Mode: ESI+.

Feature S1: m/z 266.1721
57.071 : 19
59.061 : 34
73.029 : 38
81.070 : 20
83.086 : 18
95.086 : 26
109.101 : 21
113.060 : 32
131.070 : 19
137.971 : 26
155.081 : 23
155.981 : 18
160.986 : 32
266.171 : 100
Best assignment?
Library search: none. Formula: undetermined. By mass alone: 131.070 C6H11O3+, 113.060 C6H9O2+, 109.101 C8H13+, 95.086 C7H11+, 83.086 C6H11+, 81.070 C6H9+, 73.029 C3H5O2+, 59.061 C2H7N2+. Elutes at 12.8 min.

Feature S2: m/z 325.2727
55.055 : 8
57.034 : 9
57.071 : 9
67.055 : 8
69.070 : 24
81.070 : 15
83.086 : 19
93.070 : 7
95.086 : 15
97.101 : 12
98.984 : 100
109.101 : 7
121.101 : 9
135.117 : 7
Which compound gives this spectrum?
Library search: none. Formula: undetermined. By mass alone: 121.101 C9H13+, 109.101 C8H13+, 97.101 C7H13+, 95.086 C7H11+, 93.070 C7H9+, 83.086 C6H11+, 81.070 C6H9+, 69.070 C5H9+, 67.055 C5H7+, 57.071 C4H9+. Elutes at 13.0 min.

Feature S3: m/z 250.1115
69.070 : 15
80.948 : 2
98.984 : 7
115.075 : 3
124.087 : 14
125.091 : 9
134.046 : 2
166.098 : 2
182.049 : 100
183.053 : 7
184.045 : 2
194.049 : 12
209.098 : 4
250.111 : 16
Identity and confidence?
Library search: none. Formula: undetermined. By mass alone: 124.087 C6H10N3+, 69.070 C5H9+. Elutes at 12.8 min.

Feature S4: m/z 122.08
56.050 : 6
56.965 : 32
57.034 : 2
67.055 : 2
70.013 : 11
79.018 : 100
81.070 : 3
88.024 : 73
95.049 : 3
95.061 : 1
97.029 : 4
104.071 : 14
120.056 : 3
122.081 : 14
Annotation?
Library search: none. Formula: undetermined. By mass alone: 104.071 C4H10NO2+. Elutes at 13.1 min.

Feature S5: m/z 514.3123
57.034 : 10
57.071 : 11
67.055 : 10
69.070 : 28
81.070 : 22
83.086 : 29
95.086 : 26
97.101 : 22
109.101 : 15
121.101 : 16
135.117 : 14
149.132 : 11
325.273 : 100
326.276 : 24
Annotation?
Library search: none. Formula: undetermined. By mass alone: 121.101 C9H13+, 109.101 C8H13+, 97.101 C7H13+, 95.086 C7H11+, 83.086 C6H11+, 81.070 C6H9+, 69.070 C5H9+, 67.055 C5H7+. Elutes at 12.9 min.

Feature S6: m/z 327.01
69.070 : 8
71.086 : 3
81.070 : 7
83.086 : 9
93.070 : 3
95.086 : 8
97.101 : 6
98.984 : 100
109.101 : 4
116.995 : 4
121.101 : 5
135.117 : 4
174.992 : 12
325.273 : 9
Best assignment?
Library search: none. Formula: undetermined. By mass alone: 121.101 C9H13+, 97.101 C7H13+, 95.086 C7H11+, 83.086 C6H11+, 81.070 C6H9+, 69.070 C5H9+. Elutes at 13.1 min.

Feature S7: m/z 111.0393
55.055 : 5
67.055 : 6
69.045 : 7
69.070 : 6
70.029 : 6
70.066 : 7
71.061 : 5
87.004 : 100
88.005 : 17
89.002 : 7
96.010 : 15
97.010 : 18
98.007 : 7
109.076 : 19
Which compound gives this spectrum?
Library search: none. Formula: undetermined. Elutes at 12.8 min.

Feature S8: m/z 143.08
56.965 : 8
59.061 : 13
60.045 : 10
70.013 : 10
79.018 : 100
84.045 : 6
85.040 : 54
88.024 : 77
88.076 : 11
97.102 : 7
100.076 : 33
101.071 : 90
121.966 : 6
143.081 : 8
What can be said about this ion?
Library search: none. Formula: undetermined. By mass alone: 101.071 C4H9N2O+, 100.076 C5H10NO+, 88.076 C4H10NO+, 85.040 C3H5N2O+, 84.045 C4H6NO+, 60.045 C2H6NO+, 59.061 C2H7N2+. Elutes at 13.1 min.

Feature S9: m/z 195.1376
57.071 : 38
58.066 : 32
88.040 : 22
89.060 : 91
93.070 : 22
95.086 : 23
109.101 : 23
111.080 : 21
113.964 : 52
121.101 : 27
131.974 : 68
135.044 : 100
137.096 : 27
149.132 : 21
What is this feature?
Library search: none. Formula: undetermined. By mass alone: 137.096 C9H13O+, 121.101 C9H13+, 111.080 C7H11O+, 109.101 C8H13+, 95.086 C7H11+, 93.070 C7H9+, 89.060 C4H9O2+, 58.066 C3H8N+, 57.071 C4H9+. Commonly read as 89.060 (polyethylene glycol unit), though other structures fit. Elutes at 13.4 min.

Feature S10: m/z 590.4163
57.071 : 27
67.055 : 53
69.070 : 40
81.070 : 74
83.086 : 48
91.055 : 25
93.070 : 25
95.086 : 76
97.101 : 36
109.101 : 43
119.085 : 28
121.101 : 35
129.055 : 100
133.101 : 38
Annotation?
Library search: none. Formula: undetermined. By mass alone: 129.055 C6H9O3+, 121.101 C9H13+, 119.085 C9H11+, 109.101 C8H13+, 97.101 C7H13+, 95.086 C7H11+, 93.070 C7H9+, 91.055 C7H7+, 83.086 C6H11+, 81.070 C6H9+, 69.070 C5H9+, 67.055 C5H7+. Commonly read as 91.055 (benzyl or tropylium), though other structures fit. Elutes at 13.0 min.

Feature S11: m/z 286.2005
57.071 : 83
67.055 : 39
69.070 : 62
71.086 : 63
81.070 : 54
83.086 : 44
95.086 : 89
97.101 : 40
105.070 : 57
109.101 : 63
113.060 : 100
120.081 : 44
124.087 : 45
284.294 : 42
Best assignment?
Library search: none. Formula: undetermined. By mass alone: 124.087 C6H10N3+, 113.060 C6H9O2+, 109.101 C8H13+, 97.101 C7H13+, 95.086 C7H11+, 83.086 C6H11+, 81.070 C6H9+, 71.086 C5H11+, 69.070 C5H9+, 67.055 C5H7+, 57.071 C4H9+. Elutes at 13.4 min.

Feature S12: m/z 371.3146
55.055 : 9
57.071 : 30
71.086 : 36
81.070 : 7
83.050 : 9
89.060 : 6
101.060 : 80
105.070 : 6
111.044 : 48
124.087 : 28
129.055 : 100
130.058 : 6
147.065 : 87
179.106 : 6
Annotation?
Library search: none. Formula: undetermined. By mass alone: 129.055 C6H9O3+, 124.087 C6H10N3+, 111.044 C6H7O2+, 105.070 C8H9+, 101.060 C5H9O2+, 89.060 C4H9O2+, 83.050 C5H7O+, 81.070 C6H9+, 71.086 C5H11+. Elutes at 13.2 min.

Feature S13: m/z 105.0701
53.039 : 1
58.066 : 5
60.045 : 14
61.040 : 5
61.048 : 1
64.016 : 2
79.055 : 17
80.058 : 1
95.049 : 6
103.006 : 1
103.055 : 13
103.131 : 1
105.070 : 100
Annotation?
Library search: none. Formula: undetermined. By mass alone: 103.055 C8H7+, 79.055 C6H7+. Elutes at 13.0 min.

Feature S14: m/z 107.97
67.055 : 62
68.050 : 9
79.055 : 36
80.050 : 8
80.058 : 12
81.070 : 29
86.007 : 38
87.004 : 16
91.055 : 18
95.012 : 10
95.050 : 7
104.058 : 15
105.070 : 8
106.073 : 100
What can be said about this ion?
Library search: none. Formula: undetermined. Elutes at 13.1 min.

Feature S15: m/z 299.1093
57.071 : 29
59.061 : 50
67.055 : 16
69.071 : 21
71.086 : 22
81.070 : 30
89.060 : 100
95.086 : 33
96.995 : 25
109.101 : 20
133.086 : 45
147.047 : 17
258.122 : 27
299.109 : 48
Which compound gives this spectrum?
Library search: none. Formula: undetermined. By mass alone: 109.101 C8H13+, 95.086 C7H11+, 89.060 C4H9O2+, 81.070 C6H9+, 71.086 C5H11+, 69.071 C5H9+, 67.055 C5H7+, 59.061 C2H7N2+, 57.071 C4H9+. Commonly read as 89.060 (polyethylene glycol unit), though other structures fit. Elutes at 13.4 min.

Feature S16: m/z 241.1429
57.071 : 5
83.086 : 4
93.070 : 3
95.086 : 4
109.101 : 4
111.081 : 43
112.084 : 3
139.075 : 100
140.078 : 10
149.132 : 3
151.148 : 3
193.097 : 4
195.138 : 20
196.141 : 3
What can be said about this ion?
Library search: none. Formula: undetermined. By mass alone: 111.081 C7H11O+. Elutes at 13.3 min.

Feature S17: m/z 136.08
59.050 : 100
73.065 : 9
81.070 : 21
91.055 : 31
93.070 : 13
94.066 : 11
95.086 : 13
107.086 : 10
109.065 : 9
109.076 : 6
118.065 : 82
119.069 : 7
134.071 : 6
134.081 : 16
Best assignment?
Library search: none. Formula: undetermined. By mass alone: 73.065 C4H9O+. Elutes at 12.8 min.

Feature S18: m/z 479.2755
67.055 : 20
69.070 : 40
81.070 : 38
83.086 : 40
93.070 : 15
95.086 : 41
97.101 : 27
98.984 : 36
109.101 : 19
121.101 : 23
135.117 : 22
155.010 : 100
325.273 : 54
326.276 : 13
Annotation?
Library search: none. Formula: undetermined. By mass alone: 121.101 C9H13+, 109.101 C8H13+, 97.101 C7H13+, 95.086 C7H11+, 93.070 C7H9+, 83.086 C6H11+, 81.070 C6H9+, 69.070 C5H9+, 67.055 C5H7+. Elutes at 12.9 min.

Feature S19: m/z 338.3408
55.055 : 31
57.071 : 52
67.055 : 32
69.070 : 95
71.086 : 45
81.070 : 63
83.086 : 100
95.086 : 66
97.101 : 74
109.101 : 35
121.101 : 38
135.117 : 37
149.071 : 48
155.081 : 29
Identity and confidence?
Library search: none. Formula: undetermined. By mass alone: 121.101 C9H13+, 109.101 C8H13+, 97.101 C7H13+, 95.086 C7H11+, 83.086 C6H11+, 81.070 C6H9+, 71.086 C5H11+, 69.070 C5H9+, 67.055 C5H7+. Elutes at 13.0 min.

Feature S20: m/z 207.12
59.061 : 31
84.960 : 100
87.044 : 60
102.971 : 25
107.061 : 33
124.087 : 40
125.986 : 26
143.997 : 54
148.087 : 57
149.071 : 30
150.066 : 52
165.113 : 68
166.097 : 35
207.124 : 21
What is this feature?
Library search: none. Formula: undetermined. By mass alone: 124.087 C6H10N3+. Elutes at 13.0 min.

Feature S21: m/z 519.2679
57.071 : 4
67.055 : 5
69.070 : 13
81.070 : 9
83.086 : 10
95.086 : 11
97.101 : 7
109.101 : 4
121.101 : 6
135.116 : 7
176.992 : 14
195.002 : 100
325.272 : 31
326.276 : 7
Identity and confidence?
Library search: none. Formula: undetermined. By mass alone: 121.101 C9H13+, 97.101 C7H13+, 95.086 C7H11+, 83.086 C6H11+, 81.070 C6H9+, 69.070 C5H9+, 67.055 C5H7+. Elutes at 12.9 min.

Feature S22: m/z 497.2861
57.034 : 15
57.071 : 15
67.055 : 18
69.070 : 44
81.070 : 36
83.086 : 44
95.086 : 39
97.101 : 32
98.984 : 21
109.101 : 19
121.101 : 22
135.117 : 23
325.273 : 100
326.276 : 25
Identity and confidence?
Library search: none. Formula: undetermined. By mass alone: 121.101 C9H13+, 109.101 C8H13+, 97.101 C7H13+, 95.086 C7H11+, 83.086 C6H11+, 81.070 C6H9+, 69.070 C5H9+, 67.055 C5H7+, 57.034 C3H5O+. Elutes at 13.0 min.

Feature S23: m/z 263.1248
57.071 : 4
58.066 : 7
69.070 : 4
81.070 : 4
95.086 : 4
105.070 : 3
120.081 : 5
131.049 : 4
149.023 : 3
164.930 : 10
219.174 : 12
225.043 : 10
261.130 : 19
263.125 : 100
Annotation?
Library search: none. Formula: undetermined. By mass alone: 105.070 C8H9+, 95.086 C7H11+, 81.070 C6H9+, 69.070 C5H9+, 58.066 C3H8N+. Elutes at 13.3 min.

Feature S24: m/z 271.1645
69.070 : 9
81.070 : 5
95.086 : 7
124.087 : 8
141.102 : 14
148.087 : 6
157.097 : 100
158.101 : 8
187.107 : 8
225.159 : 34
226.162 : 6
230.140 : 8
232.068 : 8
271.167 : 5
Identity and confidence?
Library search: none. Formula: undetermined. By mass alone: 124.087 C6H10N3+, 95.086 C7H11+, 69.070 C5H9+. Elutes at 13.3 min.

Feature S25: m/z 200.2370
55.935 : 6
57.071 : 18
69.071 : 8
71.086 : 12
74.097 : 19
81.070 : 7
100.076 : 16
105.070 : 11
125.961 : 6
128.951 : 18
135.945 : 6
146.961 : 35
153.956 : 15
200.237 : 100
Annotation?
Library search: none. Formula: undetermined. By mass alone: 74.097 C4H12N+, 71.086 C5H11+. Elutes at 13.2 min.

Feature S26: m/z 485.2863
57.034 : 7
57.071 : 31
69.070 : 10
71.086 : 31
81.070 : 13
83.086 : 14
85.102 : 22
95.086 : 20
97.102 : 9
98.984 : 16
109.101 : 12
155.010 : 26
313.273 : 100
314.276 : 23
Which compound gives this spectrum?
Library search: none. Formula: undetermined. By mass alone: 109.101 C8H13+, 97.102 C7H13+, 95.086 C7H11+, 85.102 C6H13+, 83.086 C6H11+, 81.070 C6H9+, 71.086 C5H11+, 69.070 C5H9+. Elutes at 13.2 min.

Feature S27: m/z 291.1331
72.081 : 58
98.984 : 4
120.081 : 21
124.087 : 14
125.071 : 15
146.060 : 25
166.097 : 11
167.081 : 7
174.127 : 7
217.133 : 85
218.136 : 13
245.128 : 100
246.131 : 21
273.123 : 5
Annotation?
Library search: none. Formula: undetermined. By mass alone: 125.071 C6H9N2O+, 124.087 C6H10N3+, 120.081 C8H10N+, 72.081 C4H10N+. Commonly read as 120.081 (phenylalanine immonium), though other structures fit. Elutes at 12.8 min.

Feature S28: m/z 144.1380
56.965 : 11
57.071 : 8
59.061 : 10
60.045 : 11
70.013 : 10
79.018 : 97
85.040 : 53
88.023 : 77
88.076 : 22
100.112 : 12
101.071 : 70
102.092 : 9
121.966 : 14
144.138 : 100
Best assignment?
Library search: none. Formula: undetermined. By mass alone: 102.092 C5H12NO+, 100.112 C6H14N+, 88.076 C4H10NO+, 60.045 C2H6NO+. Elutes at 13.0 min.

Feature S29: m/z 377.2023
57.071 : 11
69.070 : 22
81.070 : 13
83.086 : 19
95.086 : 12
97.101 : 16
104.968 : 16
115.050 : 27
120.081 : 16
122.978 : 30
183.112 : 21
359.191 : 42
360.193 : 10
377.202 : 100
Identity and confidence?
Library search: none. Formula: undetermined. By mass alone: 120.081 C8H10N+, 115.050 C4H7N2O2+, 97.101 C7H13+, 95.086 C7H11+, 83.086 C6H11+, 81.070 C6H9+, 69.070 C5H9+. Commonly read as 120.081 (phenylalanine immonium), though other structures fit. Elutes at 13.1 min.

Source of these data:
Species: Nostoc punctiforme
Acquired on: Q Exactive
Preparation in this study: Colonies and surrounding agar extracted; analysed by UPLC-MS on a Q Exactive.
Extract: colony and surrounding agar
Strain: ATCC 29133 (PCC 73102)
Medium: BG11 agar (with nitrogen)
Genotype: pks2 knockout
Study: Nostoc punctiforme ATCC 29133
MassIVE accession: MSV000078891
